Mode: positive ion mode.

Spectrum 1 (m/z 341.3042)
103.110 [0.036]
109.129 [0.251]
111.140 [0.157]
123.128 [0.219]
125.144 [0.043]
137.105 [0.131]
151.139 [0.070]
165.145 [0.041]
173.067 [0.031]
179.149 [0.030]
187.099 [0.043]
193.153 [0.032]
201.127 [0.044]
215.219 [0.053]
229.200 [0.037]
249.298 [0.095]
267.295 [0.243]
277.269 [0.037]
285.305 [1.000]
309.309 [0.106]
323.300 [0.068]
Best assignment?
Best ion formula, uncertain: C21H41O3+. This scan alone may not settle the call. Some main peaks are unassigned, so the spectrum may be mixed. Retention time: 13.9 min.

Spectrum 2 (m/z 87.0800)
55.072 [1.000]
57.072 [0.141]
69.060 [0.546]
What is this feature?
Composition C5H11O+; not identified further. This scan alone may not settle the call. Some main peaks are unassigned, so the spectrum may be mixed. Retention time: 14.1 min.

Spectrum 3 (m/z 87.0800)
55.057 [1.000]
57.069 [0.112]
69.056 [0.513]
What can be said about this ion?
Composition C5H11O+; not identified further. This scan alone may not settle the call. Some main peaks are unassigned, so the spectrum may be mixed. Retention time: 14.1 min.

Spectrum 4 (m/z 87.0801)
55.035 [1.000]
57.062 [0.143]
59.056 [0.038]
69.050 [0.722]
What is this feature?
Best ion formula, uncertain: C5H11O+. This scan alone may not settle the call. Some main peaks are unassigned, so the spectrum may be mixed. Retention time: 14.1 min.

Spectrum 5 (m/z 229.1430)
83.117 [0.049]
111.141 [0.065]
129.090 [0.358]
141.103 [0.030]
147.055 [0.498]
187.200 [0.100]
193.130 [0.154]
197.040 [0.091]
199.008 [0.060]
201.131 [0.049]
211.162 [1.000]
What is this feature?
Composition C12H21O4+; not identified further. This scan alone may not settle the call. Some main peaks are unassigned, so the spectrum may be mixed. Retention time: 14.2 min.

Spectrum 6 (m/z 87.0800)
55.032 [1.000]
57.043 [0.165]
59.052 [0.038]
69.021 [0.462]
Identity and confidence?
Best ion formula, uncertain: C5H11O+. This scan alone may not settle the call. Some main peaks are unassigned, so the spectrum may be mixed. Retention time: 13.9 min.

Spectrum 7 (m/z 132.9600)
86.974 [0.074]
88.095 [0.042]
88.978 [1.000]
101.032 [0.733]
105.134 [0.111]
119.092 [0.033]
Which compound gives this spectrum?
Reads as inorganic or metal-containing ion. This scan alone may not settle the call. (p = 0.78). Retention time: 14.2 min.

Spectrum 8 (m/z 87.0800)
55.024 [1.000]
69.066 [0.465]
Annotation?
Composition C5H11O+; not identified further. This scan alone may not settle the call. Some main peaks are unassigned, so the spectrum may be mixed. Retention time: 13.9 min.

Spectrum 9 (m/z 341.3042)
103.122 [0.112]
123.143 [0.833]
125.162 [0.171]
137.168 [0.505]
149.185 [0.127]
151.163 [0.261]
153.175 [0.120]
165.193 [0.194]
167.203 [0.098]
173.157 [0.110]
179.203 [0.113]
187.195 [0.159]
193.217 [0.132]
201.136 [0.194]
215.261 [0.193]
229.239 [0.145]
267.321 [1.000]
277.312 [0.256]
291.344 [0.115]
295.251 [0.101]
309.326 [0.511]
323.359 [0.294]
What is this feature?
Best ion formula, uncertain: C21H41O3+. This scan alone may not settle the call. Some main peaks are unassigned, so the spectrum may be mixed. Retention time: 14.0 min.

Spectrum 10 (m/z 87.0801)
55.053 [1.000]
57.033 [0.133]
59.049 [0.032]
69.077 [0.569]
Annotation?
Ion C5H11O+, likely [M+H]+ of C5H10O; structure open. This scan alone may not settle the call. (p = 0.75). Retention time: 14.0 min.
Fragment ions: 55.053 = C4H7+ loss of CH4O; 57.033 = C3H5O+ loss of C2H6
Structure candidates for C5H10O [M+H]+, most likely first: 3-Pentanone, CCC(=O)CC 0.29; Pentanal, CCCCC=O 0.10; Isovaleraldehyde, CC(C)CC=O 0.08; 2-methylbutanal, CCC(C)C=O 0.05; Cyclopentanol, OC1CCCC1 0.04; none of these 0.44

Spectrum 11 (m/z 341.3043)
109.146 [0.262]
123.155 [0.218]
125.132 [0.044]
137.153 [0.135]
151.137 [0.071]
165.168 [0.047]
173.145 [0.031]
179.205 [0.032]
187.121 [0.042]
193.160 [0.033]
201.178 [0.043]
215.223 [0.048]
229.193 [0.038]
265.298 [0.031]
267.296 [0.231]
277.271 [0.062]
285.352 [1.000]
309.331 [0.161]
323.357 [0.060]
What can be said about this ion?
Best ion formula, uncertain: C21H41O3+. This scan alone may not settle the call. Some main peaks are unassigned, so the spectrum may be mixed. Retention time: 14.0 min.

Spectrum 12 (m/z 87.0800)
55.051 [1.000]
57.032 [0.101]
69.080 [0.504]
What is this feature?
Composition C5H11O+; not identified further. This scan alone may not settle the call. Some main peaks are unassigned, so the spectrum may be mixed. Retention time: 14.0 min.

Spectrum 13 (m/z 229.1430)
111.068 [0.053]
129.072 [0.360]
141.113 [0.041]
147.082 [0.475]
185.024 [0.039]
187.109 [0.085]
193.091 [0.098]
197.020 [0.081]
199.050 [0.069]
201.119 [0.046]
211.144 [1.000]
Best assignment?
Best ion formula, uncertain: C12H21O4+. This scan alone may not settle the call. Some main peaks are unassigned, so the spectrum may be mixed. Retention time: 14.2 min.

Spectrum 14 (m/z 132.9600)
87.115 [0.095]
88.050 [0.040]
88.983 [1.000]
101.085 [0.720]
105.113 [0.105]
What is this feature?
Reads as inorganic or metal-containing ion. This scan alone may not settle the call. (p = 0.78). Retention time: 14.0 min.

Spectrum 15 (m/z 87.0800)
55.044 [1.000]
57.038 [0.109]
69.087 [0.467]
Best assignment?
Best ion formula, uncertain: C5H11O+. This scan alone may not settle the call. Some main peaks are unassigned, so the spectrum may be mixed. Retention time: 13.9 min.

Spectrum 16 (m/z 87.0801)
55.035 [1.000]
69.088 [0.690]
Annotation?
Best ion formula, uncertain: C5H11O+. This scan alone may not settle the call. Some main peaks are unassigned, so the spectrum may be mixed. Retention time: 14.2 min.

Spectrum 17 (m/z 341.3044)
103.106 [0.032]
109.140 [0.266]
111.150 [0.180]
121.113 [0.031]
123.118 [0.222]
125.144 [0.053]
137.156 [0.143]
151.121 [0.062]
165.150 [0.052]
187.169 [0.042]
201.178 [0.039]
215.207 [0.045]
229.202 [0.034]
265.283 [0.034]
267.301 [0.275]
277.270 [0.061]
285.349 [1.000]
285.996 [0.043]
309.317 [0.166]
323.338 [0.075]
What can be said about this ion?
Best ion formula, uncertain: C21H41O3+. This scan alone may not settle the call. Some main peaks are unassigned, so the spectrum may be mixed. Retention time: 14.0 min.

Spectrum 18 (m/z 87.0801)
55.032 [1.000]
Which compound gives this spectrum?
Best ion formula, uncertain: C5H11O+. This scan alone may not settle the call. Some main peaks are unassigned, so the spectrum may be mixed. Retention time: 14.1 min.

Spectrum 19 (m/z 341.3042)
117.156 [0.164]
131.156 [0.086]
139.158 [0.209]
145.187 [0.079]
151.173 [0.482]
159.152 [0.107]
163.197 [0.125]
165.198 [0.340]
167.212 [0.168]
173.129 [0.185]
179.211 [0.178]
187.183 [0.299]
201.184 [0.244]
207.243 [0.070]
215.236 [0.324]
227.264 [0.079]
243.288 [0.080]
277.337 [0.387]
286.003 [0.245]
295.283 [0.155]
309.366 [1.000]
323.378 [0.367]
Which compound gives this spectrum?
Best ion formula, uncertain: C21H41O3+. This scan alone may not settle the call. Some main peaks are unassigned, so the spectrum may be mixed. Retention time: 14.0 min.

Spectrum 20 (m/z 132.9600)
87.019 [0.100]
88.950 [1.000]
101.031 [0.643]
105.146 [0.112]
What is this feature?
Reads as inorganic or metal-containing ion. This scan alone may not settle the call. (p = 0.78). Retention time: 14.1 min.

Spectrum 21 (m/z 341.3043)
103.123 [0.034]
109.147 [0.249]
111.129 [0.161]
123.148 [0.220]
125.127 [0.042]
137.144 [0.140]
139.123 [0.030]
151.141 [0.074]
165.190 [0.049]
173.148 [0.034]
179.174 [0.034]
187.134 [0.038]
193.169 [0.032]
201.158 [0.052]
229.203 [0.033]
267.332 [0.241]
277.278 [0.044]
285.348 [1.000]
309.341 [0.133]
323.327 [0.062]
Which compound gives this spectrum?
Best ion formula, uncertain: C21H41O3+. This scan alone may not settle the call. Some main peaks are unassigned, so the spectrum may be mixed. Retention time: 13.9 min.

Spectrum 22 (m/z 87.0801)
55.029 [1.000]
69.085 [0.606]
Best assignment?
Best ion formula, uncertain: C5H11O+. This scan alone may not settle the call. Some main peaks are unassigned, so the spectrum may be mixed. Retention time: 14.1 min.

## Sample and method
Species: Homo sapiens
Mass spectrometer: LTQ Orbitrap Velos (Thermo Scientific)
Study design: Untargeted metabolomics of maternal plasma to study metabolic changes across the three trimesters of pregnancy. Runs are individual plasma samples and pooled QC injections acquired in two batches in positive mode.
Material: maternal plasma
Dataset: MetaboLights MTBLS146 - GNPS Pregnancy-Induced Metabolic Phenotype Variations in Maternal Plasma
